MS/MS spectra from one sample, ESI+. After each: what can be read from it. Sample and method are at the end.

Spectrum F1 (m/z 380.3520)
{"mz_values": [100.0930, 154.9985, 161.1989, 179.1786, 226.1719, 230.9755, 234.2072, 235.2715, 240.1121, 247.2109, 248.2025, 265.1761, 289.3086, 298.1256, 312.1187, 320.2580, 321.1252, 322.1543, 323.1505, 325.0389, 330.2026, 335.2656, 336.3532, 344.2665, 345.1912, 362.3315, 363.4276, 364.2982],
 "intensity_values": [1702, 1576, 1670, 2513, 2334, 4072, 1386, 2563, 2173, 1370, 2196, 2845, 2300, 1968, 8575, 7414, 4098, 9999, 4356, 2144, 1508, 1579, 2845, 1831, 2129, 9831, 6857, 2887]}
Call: Best ion formula, uncertain: C22H47NNaO2+. Another ion of the same compound would help confirm this. Much of the strong signal is not assigned to this ion. Eluted at 1992 s.

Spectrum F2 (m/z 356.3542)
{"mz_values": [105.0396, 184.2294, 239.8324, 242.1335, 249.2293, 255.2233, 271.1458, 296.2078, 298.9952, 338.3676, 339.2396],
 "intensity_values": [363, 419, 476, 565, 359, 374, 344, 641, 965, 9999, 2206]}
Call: Ion formula C22H46NO2+; adduct and structure open. Much of the strong signal is not assigned to this ion. Eluted at 1994 s.

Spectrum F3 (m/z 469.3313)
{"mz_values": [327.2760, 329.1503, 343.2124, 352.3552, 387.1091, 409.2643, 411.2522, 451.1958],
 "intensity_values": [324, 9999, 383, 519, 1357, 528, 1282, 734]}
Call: Best ion formula, uncertain: C28H46NaO4+. This scan alone may not settle the call. Much of the strong signal is not assigned to this ion. Eluted at 1980 s.

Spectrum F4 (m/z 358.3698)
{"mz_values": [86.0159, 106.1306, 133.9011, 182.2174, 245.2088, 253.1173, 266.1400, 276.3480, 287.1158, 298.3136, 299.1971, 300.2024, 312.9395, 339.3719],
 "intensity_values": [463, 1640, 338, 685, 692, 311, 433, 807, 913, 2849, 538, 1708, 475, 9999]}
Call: Ion formula C22H48NO2+; adduct and structure open. Eluted at 1999 s.

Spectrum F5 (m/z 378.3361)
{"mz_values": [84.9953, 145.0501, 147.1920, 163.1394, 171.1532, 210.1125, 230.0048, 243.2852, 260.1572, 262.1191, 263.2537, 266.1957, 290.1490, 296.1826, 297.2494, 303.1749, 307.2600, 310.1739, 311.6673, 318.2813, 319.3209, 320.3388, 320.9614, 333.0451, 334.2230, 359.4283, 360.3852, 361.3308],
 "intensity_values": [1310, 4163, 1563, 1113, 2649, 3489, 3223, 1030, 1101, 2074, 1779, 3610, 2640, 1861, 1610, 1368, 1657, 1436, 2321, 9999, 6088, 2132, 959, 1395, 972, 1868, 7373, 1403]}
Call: Best ion formula, uncertain: C22H45NNaO2+. Another ion of the same compound would help confirm this. Much of the strong signal is not assigned to this ion. Eluted at 1990 s.

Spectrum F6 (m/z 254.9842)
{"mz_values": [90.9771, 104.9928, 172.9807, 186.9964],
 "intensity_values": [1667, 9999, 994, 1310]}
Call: Probably not a sample metabolite as such: salt cluster ion, C5H7O6Na4+. Eluted at 1983 s.

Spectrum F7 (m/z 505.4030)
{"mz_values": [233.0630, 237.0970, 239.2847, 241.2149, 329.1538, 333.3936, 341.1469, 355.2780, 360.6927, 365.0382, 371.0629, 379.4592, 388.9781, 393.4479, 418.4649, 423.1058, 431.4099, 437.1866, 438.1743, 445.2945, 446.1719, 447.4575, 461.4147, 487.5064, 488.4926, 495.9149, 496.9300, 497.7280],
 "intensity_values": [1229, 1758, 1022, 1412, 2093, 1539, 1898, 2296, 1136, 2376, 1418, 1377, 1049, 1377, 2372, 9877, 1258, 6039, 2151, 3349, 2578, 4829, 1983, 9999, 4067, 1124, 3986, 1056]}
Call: Best ion formula, uncertain: C30H53N2O4+. This scan alone may not settle the call. Much of the strong signal is not assigned to this ion. Eluted at 1973 s.

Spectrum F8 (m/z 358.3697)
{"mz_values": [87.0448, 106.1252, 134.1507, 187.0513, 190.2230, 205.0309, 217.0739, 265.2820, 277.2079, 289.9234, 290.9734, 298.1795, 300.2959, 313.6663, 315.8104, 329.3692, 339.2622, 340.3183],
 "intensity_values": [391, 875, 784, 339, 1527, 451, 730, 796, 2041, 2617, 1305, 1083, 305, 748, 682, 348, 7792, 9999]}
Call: Best ion formula, uncertain: C22H48NO2+. Much of the strong signal is not assigned to this ion. Eluted at 1989 s.

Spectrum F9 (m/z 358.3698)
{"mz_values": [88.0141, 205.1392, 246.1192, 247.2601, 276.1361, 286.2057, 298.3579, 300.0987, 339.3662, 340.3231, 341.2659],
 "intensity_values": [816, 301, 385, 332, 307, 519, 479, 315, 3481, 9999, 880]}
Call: Ion formula C22H48NO2+; adduct and structure open. This scan alone may not settle the call. Eluted at 1979 s.

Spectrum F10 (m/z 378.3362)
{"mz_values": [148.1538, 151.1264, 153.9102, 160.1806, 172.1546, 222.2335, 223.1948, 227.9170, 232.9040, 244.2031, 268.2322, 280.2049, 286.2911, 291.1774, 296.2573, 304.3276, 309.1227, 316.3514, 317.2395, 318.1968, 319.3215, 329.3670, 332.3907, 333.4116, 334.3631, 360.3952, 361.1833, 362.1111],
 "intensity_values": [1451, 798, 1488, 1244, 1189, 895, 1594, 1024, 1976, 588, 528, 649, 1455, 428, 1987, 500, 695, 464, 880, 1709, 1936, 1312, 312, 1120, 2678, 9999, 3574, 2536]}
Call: Ion formula C22H45NNaO2+; adduct and structure open. Another ion of the same compound would help confirm this. Much of the strong signal is not assigned to this ion. Eluted at 1980 s.

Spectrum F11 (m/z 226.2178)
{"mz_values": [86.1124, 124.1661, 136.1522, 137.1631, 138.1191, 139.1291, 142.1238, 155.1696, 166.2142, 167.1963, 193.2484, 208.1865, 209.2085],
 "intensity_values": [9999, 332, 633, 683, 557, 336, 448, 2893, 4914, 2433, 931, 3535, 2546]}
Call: Best ion formula, uncertain: C14H28NO+. This scan alone may not settle the call. Much of the strong signal is not assigned to this ion. Eluted at 1988 s.

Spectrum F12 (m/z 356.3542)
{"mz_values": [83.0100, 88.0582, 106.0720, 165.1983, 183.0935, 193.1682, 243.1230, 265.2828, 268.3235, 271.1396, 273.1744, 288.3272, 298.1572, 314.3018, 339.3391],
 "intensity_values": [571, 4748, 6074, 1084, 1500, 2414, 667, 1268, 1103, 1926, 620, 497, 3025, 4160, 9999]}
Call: Ion formula C22H46NO2+; adduct and structure open. Much of the strong signal is not assigned to this ion. Eluted at 1984 s.

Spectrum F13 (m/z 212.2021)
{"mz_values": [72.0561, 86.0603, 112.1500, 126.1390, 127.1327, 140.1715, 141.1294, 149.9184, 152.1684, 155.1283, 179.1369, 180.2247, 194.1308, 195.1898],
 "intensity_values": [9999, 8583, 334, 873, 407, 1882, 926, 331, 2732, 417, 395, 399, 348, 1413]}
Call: Best ion formula, uncertain: C13H26NO+. This scan alone may not settle the call. Eluted at 1997 s.

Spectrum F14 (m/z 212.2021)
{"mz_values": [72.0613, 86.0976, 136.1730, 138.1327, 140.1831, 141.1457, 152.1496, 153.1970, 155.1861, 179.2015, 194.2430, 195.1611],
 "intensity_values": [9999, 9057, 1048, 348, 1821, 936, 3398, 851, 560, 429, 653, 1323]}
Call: Best ion formula, uncertain: C13H26NO+. Much of the strong signal is not assigned to this ion. Eluted at 1977 s.

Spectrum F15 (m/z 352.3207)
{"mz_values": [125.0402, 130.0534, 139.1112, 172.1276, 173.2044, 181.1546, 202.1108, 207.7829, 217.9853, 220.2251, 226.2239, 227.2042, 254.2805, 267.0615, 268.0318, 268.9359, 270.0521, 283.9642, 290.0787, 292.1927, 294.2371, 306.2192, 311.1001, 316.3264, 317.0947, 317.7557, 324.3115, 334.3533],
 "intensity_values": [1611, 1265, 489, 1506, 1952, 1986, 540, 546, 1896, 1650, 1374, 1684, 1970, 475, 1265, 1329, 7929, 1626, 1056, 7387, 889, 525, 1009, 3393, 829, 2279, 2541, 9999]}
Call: Ion formula C20H43NNaO2+; adduct and structure open. Another ion of the same compound would help confirm this. Much of the strong signal is not assigned to this ion. Eluted at 1992 s.

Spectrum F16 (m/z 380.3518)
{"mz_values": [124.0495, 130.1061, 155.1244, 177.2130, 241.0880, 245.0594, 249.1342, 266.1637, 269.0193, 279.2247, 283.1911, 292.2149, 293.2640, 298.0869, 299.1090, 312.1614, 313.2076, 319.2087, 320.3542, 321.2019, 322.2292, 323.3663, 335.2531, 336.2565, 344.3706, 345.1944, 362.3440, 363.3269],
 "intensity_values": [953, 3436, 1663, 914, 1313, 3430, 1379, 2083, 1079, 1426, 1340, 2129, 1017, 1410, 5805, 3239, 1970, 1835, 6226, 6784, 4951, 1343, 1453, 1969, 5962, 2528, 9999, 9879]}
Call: Best ion formula, uncertain: C22H47NNaO2+. Another ion of the same compound would help confirm this. Eluted at 1982 s.

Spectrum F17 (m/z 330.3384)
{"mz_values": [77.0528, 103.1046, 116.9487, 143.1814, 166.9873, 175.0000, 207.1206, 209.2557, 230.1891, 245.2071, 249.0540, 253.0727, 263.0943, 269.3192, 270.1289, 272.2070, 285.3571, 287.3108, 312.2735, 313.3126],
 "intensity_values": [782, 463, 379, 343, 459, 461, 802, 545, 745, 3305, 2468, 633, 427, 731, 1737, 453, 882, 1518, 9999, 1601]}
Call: Best ion formula, uncertain: C20H44NO2+. Much of the strong signal is not assigned to this ion. Eluted at 1977 s.

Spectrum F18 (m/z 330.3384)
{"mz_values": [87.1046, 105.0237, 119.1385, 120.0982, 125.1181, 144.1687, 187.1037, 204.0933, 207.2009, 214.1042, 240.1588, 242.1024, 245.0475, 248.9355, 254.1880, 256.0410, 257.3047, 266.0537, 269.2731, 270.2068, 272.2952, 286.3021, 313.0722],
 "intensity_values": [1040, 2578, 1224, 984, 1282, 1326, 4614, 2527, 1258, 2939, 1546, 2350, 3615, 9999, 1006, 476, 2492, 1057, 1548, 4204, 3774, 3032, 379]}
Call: Ion formula C20H44NO2+; adduct and structure open. Much of the strong signal is not assigned to this ion. Eluted at 1996 s.

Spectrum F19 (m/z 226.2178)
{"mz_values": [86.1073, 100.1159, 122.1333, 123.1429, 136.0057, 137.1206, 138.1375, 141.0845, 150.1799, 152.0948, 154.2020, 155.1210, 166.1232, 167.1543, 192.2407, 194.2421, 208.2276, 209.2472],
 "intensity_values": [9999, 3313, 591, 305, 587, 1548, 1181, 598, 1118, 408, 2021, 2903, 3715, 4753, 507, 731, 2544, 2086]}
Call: Best ion formula, uncertain: C14H28NO+. This scan alone may not settle the call. Much of the strong signal is not assigned to this ion. Eluted at 1997 s.

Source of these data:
Source: Homo sapiens
Acquired on: LTQ Orbitrap Velos
Time: 48 h
Treatment: viral protein NSP8 plasmid
Material: cells
Strain: HEK293T
Title: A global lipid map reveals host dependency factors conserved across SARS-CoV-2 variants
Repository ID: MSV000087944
